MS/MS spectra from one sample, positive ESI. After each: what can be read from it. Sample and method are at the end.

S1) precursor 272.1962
44.049 100 C2H6N+
45.006 3
45.033 17 C2H5O+
57.070 53 C4H9+
72.045 26 C3H6NO+
80.049 3
88.076 38 C4H10NO+
185.128 16 C9H17N2O2+ (C4H9NO lost)
Annotation: Tentative composition C13H26N3O3+. This scan alone may not settle the call. (p = 0.71). tR 17.0 min.

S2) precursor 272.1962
58.066 19 C3H8N+
88.075 100 C4H10NO+
88.122 2
128.107 22 C7H14NO+
185.128 40 C9H17N2O2+ (C4H9NO lost)
185.175 1
199.144 11 C10H19N2O2+ (C3H7NO lost)
272.197 67 C13H26N3O3+ (precursor)
Annotation: Tentative composition C13H26N3O3+. This scan alone may not settle the call. (p = 0.68). tR 16.8 min.

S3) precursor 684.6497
265.250 2
282.275 6
427.402 4
427.475 2
648.624 3
666.641 22 C42H84NO4+ (H2O lost)
666.854 1
679.703 1
680.721 1
681.912 1
684.651 100 C42H86NO5+ (precursor)
Annotation: C42H86NO5+; most likely C42H85NO5 as [M+H]+. No structure assigned. Class: Sphingolipids. This scan alone may not settle the call. (p = 0.76). tR 16.4 min.

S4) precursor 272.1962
88.075 46 C4H10NO+
88.094 7
88.110 1
185.124 1
212.091 4
231.136 2
272.196 100 C13H26N3O3+ (precursor)
Annotation: C13H26N3O3+; most likely C13H25N3O3 as [M+H]+. No structure assigned. This scan alone may not settle the call. (p = 0.72). tR 17.0 min.

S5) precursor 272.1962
88.076 67 C4H10NO+
185.128 8 C9H17N2O2+ (C4H9NO lost)
228.101 13
228.172 1
263.143 3
272.196 100 C13H26N3O3+ (precursor)
Annotation: Tentative composition C13H26N3O3+. This scan alone may not settle the call. (p = 0.66). tR 16.9 min.

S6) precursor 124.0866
42.034 40 C2H4N+ (C4H6N2 lost)
83.058 7
107.062 24
107.100 2
107.125 1
124.086 100 C6H10N3+ (precursor)
Annotation: C6H10N3+; most likely C6H9N3 as [M+H]+. No structure assigned. This scan alone may not settle the call. (p = 0.93). tR 16.6 min.
Possible structures for C6H9N3 [M+H]+ (probability): 2,4,6-trimethyl-1,3,5-triazine, Cc1nc(C)nc(C)n1 14% | Cyanomethine, Cc1cc(N)nc(C)n1 8% | 2,5-dimethylpyrimidin-4-amine, Cc1ncc(C)c(N)n1 3% | none of these 75%

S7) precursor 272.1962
88.076 18 C4H10NO+
88.100 2
185.198 2
185.786 2
185.888 17
272.196 100 C13H26N3O3+ (precursor)
Annotation: Tentative composition C13H26N3O3+. This scan alone may not settle the call. (p = 0.69). tR 16.6 min.

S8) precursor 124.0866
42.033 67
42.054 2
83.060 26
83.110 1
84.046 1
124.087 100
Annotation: Ion formula C6H10N3+; adduct and structure open. This scan alone may not settle the call. tR 16.6 min.

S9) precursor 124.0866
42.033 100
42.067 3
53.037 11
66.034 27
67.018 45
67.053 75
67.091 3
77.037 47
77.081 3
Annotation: Tentative composition C6H10N3+. tR 16.6 min.

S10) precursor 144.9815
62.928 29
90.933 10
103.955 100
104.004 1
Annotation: Ion formula C2H7ClO3P+; adduct and structure open. Some main peaks are unassigned, so the spectrum may be mixed. tR 16.4 min.

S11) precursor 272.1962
88.075 15 C4H10NO+
88.111 1
114.091 4 C6H12NO+
130.069 2
184.987 1
185.129 12
272.197 100 C13H26N3O3+ (precursor)
Annotation: Tentative composition C13H26N3O3+. This scan alone may not settle the call. (p = 0.69). tR 16.8 min.

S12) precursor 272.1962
88.075 100 C4H10NO+
100.110 39
128.107 54 C7H14NO+
128.168 2
185.129 46 C9H17N2O2+ (C4H9NO lost)
185.170 3
186.088 2
226.125 5
231.148 20
272.196 94 C13H26N3O3+ (precursor)
Annotation: Tentative composition C13H26N3O3+. This scan alone may not settle the call. (p = 0.67). tR 17.0 min.

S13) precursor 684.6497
60.043 17 C2H6NO+
265.266 2
282.280 32 C18H36NO+
282.326 1
300.289 4 C18H38NO2+
384.384 2
426.816 2
433.304 3
440.408 4
616.590 2
630.618 8 C42H80NO2+ (3 H2O lost)
648.626 20 C42H82NO3+ (2 H2O lost)
665.444 2
665.667 2
666.640 100 C42H84NO4+ (H2O lost)
666.719 2
666.969 1
667.416 1
667.641 1
668.327 2
668.952 5
684.650 61 C42H86NO5+ (precursor)
Annotation: A weak lead: Cer 42:0;O4, C42H85NO5, [M+H]+. (p = 0.56). tR 16.4 min.

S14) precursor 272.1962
44.049 100 C2H6N+
45.033 11 C2H5O+
83.073 4
88.075 44 C4H10NO+
114.090 24 C6H12NO+
Annotation: Tentative composition C13H26N3O3+. This scan alone may not settle the call. (p = 0.69). tR 16.8 min.

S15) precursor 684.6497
60.044 3
247.242 3
265.250 2
282.280 20
282.768 1
300.288 11
314.980 1
318.299 10 C18H40NO3+
440.763 2
442.085 5
456.412 8
616.574 1
630.621 6
648.635 7
648.898 3
662.256 2
666.639 100 C42H84NO4+ (H2O lost)
666.717 2
666.773 1
667.082 5
667.184 3
667.647 6
672.404 2
684.652 76 C42H86NO5+ (precursor)
Annotation: C42H86NO5+; most likely C42H85NO5 as [M+H]+. No structure assigned. Class: Sphingolipids. This scan alone may not settle the call. (p = 0.91). tR 16.4 min.

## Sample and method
Source: Aspergillus section Flavi
MS platform: Agilent Quadrupole Time-of-Flight LC/MS
Study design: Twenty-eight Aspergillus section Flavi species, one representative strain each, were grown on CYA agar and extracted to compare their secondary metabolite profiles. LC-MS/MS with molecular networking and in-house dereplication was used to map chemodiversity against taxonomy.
Material: agar culture plugs
Time: 7 days
Medium: Czapek yeast agar (CYA)
Extract: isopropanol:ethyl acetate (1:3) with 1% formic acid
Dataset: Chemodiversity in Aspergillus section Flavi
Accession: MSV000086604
